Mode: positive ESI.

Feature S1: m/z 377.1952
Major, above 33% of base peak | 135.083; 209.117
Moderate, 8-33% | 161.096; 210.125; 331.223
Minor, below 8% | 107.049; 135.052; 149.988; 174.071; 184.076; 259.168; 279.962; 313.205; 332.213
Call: [M+H]+ of C21H28O6, probably Bisphenol A bis(2,3-dihydroxypropyl) ether, CC(C)(c1ccc(OCC(O)CO)cc1)c1ccc(OCC(O)CO)cc1. Much of the strong signal is not assigned to this ion. It comes off at 241 s.

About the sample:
MS platform: maXis
Run type: blank
Study: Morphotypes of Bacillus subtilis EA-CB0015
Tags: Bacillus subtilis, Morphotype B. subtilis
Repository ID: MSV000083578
